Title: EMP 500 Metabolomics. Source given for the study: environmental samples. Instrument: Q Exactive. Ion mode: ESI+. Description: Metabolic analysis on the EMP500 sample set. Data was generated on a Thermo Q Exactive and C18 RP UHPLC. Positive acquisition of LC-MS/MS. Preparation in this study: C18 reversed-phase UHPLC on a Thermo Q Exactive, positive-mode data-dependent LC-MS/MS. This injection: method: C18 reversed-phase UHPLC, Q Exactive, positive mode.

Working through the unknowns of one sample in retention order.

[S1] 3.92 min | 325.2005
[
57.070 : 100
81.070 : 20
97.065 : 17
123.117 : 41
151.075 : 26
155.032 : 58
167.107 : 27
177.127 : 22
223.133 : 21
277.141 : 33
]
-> Tentative composition C18H29O5+.

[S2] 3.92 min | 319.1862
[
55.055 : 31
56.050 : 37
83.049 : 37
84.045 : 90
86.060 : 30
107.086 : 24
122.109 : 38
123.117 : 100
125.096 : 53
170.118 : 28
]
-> Likely formula C14H23NO6 ([M+NH4]+, ion C14H27N2O6+). This ion alone may not settle the call.

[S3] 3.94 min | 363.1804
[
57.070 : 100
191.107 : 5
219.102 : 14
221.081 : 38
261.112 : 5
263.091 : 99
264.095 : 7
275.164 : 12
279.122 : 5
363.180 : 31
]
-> Likely formula C20H26O6 ([M+H]+, ion C20H27O6+).

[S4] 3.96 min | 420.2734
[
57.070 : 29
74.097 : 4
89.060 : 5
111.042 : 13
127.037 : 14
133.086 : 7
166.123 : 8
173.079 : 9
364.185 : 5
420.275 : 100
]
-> Tentative composition C24H38NO5+. This ion alone may not settle the call.

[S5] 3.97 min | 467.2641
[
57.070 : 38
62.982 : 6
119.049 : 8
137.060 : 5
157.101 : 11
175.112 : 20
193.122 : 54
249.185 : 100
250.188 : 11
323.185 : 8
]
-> Tentative composition C25H39O8+.

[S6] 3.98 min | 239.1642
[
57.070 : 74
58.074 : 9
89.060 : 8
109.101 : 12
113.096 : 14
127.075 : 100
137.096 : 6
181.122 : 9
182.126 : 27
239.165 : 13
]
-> Likely formula C14H22O3 ([M+H]+, ion C14H23O3+).

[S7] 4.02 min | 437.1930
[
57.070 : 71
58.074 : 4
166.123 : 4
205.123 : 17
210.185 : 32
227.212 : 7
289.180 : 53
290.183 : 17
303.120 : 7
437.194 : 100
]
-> Tentative composition C24H30NaO6+.

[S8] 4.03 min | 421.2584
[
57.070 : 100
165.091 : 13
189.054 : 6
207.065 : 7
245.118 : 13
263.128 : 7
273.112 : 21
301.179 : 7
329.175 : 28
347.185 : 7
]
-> Tentative composition C24H37O6+.

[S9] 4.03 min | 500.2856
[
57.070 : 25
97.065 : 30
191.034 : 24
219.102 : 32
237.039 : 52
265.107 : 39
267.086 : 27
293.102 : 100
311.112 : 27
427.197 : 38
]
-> Fragments with one fitting formula: 57.070 C4H9+.

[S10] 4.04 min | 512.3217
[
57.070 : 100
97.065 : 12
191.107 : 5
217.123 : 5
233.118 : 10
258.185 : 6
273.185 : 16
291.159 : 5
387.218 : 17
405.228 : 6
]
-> Likely formula C27H42O8 ([M+NH4]+, ion C27H46NO8+). This scan alone may not settle the call.

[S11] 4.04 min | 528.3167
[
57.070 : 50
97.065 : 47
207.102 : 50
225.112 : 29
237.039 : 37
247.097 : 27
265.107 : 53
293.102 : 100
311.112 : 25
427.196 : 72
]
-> Likely formula C27H42O9 ([M+NH4]+, ion C27H46NO9+).

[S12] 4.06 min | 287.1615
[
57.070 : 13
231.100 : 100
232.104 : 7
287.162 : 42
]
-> Precursor loses C4H8 to 231.100. Tentative composition C16H24NaO3+.

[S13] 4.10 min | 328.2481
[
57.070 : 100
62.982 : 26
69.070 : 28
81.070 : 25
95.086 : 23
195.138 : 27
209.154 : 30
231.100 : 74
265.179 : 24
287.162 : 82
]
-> Tentative composition C18H34NO4+.

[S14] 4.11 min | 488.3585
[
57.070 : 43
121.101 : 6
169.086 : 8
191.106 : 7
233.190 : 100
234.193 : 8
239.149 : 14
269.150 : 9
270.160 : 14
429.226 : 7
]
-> Tentative composition C26H50NO7+.
Chance of each structure for C26H46O7 [M+NH4]+: CC(C)(C)CC(C)(C)c1ccc(OCCOCCOCCOCCOCCOCCO)cc1: 0.32; CC(C)CCCCCc1ccccc1OCCOCCOCCOCCOCCOCCO: 0.07; not listed: 0.61

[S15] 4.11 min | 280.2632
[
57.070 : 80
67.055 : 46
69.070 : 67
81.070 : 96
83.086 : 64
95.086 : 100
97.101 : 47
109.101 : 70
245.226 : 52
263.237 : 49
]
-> Precursor loses NH3 to 263.237, H2O + NH3 to 245.226. A weak lead: FA 18:2 amide, C18H33NO, [M+H]+.

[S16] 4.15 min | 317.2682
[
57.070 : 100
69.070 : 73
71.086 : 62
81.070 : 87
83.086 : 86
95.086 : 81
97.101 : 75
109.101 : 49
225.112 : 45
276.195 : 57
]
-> [M+H]+ of C18H36O4; a weak lead is 9,10-Dihydroxystearic acid, CCCCCCCCC(O)C(O)CCCCCCCC(=O)O or something close to it. Class: Fatty Acyls.
Chance of each structure for C18H36O4 [M+H]+: 9,10-Dihydroxystearic acid, CCCCCCCCC(O)C(O)CCCCCCCC(=O)O: 0.08; 6,7-dihydroxyoctadecanoic acid, CCCCCCCCCCCC(O)C(O)CCCCC(=O)O: 0.04; not listed: 0.88

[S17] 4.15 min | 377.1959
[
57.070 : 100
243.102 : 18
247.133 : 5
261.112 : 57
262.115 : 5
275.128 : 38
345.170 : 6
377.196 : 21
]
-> [M+H]+ of C21H28O6; a weak lead is C=C1C(=O)OC2C=C(C)CCC=C(C=O)C(OC)C(OC(=O)C(C)CC)C12 or something close to it. Class: Prenol lipids.

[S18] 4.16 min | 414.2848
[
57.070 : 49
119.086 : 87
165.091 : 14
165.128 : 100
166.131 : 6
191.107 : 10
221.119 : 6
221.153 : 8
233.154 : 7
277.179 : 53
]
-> Likely formula C22H36O6 ([M+NH4]+, ion C22H40NO6+).

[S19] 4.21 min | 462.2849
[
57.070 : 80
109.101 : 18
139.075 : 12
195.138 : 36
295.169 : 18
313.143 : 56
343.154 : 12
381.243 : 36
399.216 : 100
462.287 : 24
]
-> Likely formula C26H36O6 ([M+NH4]+, ion C26H40NO6+).

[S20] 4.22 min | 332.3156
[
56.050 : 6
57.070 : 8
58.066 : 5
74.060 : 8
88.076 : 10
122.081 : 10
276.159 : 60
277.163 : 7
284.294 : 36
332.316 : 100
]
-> Tentative composition C19H42NO3+.

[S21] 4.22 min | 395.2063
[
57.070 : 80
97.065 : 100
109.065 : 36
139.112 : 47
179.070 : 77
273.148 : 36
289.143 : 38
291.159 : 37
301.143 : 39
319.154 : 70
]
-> Likely formula C21H30O7 ([M+H]+, ion C21H31O7+).

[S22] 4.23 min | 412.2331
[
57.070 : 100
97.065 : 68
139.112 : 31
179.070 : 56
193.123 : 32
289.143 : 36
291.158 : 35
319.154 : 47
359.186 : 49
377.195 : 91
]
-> Precursor loses H2O + NH3 to 377.195. Tentative composition C21H34NO7+.

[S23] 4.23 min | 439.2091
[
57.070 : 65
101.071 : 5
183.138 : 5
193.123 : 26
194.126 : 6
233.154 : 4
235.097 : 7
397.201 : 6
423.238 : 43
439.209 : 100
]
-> Likely formula C24H32O6 ([M+Na]+, ion C24H32NaO6+).

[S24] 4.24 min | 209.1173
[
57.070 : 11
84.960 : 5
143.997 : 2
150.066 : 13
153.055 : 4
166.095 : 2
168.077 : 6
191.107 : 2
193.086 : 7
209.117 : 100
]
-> Precursor loses H2O to 191.107, C4H8 to 153.055. Tentative composition C12H17O3+.

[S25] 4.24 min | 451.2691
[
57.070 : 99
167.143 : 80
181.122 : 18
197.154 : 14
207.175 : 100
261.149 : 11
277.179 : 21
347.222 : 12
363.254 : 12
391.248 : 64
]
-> Precursor loses C2H4O2 to 391.248. Tentative composition C25H39O7+.

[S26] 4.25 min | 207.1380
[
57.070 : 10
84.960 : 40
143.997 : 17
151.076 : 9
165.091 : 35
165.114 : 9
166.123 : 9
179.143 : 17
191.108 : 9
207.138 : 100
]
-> Precursor loses CO to 179.143, C3H6 to 165.091, C4H8 to 151.076. Ion formula C13H19O2+; adduct and structure open.

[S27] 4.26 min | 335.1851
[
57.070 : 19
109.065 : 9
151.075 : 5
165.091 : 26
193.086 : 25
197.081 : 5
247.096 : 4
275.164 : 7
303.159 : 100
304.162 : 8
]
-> Precursor loses CH4O to 303.159. Tentative composition C19H27O5+.

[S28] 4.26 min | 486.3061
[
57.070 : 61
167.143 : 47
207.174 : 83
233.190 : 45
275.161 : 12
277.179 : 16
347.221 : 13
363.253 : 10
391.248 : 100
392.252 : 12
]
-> Tentative composition C25H44NO8+.

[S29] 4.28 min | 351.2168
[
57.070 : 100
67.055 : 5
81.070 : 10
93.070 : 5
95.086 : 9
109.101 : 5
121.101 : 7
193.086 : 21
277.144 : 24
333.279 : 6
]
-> Likely formula C20H30O5 ([M+H]+, ion C20H31O5+).

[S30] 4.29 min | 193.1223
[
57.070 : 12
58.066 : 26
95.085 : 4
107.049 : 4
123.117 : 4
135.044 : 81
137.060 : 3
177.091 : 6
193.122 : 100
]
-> Likely formula C12H16O2 ([M+H]+, ion C12H17O2+).

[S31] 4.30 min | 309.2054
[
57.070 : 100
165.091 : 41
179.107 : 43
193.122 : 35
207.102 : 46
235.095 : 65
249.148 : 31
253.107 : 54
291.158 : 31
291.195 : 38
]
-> Precursor loses H2O to 291.195. Tentative composition C18H29O4+.

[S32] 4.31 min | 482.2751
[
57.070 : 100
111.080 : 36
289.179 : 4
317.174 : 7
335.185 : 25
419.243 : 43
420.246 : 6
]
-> Fragments with one fitting formula: 57.070 C4H9+. Formula candidates: C25H40NO8+ (84% of fragment height).

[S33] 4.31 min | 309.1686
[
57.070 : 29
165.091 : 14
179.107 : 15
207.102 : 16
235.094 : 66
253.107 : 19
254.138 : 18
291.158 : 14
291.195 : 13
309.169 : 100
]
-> Precursor loses H2O to 291.158, C4H8 to 253.107. Tentative composition C17H25O5+. May be an in-source fragment.

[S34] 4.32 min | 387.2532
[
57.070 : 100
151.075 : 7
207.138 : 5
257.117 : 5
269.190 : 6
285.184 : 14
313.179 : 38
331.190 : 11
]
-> Precursor loses C4H8 to 331.190. Likely formula C24H34O4 ([M+H]+, ion C24H35O4+).
